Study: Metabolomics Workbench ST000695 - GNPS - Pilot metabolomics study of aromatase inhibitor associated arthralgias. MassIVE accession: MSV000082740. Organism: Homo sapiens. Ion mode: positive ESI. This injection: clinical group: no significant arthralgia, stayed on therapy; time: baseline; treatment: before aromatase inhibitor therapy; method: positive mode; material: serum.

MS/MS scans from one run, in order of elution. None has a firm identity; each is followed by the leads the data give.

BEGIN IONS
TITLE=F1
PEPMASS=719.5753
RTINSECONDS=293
184.073 430 C5H15NO4P+
659.257 11
701.561 39 C39H78N2O6P+ (loss of H2O)
719.569 999 C39H80N2O7P+ precursor
END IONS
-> Likely formula C39H79N2O7P ([M+H]+, ion C39H80N2O7P+).

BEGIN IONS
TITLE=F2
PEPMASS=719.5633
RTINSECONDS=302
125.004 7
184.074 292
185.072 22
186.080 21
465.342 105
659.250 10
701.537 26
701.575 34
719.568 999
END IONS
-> Likely formula C39H79N2O7P ([M+H]+, ion C39H80N2O7P+).

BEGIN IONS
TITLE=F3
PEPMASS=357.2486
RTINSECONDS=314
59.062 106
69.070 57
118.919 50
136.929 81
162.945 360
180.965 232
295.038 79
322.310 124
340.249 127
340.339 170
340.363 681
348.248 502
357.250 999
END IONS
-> Small ions: 69.070 C5H9+, 59.062 C2H7N2+.

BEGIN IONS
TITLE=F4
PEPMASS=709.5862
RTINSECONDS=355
86.095 52
124.996 126
184.074 999 C5H15NO4P+
188.083 58
264.262 23
264.273 46
526.523 227
650.504 144
650.532 36
685.572 74
703.564 187
END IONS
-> Likely formula C38H78NO7P ([M+NH4]+, ion C38H82N2O7P+).

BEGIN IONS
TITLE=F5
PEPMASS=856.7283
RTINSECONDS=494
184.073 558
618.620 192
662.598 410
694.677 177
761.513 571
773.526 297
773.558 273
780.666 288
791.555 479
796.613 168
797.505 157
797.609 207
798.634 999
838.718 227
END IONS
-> Ion formula probably C49H99N3O6P+. This ion alone may not settle the call.

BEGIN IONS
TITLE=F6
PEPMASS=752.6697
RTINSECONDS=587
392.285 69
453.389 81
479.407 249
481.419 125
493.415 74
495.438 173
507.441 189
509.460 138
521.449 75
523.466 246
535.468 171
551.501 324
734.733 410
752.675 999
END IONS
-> Ion formula probably C46H90NO6+. This scan alone may not settle the call.

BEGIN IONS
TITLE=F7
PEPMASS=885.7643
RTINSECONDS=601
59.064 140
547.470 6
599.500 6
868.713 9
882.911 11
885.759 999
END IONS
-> Ion formula probably C55H101N2O6+. This ion alone may not settle the call.

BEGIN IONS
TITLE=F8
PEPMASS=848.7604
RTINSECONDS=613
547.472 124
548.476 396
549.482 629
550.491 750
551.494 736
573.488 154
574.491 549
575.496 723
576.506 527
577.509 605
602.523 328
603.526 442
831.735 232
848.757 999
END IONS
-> The ion is C53H100NO6+. The selected precursor is its M+2 isotope peak.

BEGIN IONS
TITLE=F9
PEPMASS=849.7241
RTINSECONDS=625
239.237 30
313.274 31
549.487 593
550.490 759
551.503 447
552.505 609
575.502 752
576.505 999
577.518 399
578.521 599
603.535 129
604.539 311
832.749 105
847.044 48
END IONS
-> Ion formula probably C52H97O8+.

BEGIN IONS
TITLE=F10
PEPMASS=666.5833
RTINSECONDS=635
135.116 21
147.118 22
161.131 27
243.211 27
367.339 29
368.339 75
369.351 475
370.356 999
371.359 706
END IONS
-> Likely formula C44H72O3 ([M+NH4]+, ion C44H76NO3+). Much of the strong signal is not assigned to this ion.

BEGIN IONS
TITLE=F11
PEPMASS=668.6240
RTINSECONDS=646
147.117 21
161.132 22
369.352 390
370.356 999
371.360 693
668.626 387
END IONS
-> Ion formula probably C41H82NO5+. The call may need more than this one scan.

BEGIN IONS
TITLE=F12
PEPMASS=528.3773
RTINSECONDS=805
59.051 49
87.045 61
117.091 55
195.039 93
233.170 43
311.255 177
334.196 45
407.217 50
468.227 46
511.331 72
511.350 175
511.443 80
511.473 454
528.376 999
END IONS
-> Neutral losses: NH3 to 511.350. Small ions: 87.045 C4H7O2+.

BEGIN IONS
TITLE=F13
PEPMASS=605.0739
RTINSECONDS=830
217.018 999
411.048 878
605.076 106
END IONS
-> Tentative formulas, best first: C26H21O17+, score 0.24.

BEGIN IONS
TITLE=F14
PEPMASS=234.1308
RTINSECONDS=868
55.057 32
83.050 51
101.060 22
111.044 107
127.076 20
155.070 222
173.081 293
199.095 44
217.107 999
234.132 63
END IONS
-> No annotation.

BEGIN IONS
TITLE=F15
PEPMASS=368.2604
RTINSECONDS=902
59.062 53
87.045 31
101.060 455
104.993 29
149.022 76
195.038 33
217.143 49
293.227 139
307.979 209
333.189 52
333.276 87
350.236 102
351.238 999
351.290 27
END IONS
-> Neutral losses: C2H5NO2 to 293.227. Tentative formulas, best first: C21H38NO2S+, score 0.36.

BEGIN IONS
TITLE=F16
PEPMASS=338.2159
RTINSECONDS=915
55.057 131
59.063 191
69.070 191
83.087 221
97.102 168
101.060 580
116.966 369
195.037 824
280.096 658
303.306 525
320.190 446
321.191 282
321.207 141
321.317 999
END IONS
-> Neutral losses: NH3 to 321.191. Small ions: 97.102 C7H13+, 83.087 C6H11+, 69.070 C5H9+.

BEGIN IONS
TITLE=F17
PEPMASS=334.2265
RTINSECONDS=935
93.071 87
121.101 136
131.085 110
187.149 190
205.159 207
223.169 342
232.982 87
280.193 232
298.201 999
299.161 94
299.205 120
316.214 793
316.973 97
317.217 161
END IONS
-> Small ions: 131.085 C10H11+, 121.101 C9H13+, 93.071 C7H9+.

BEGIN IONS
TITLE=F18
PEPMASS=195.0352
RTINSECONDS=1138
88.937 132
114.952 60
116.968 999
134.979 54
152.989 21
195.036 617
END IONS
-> Likely inorganic or metal-containing ion.
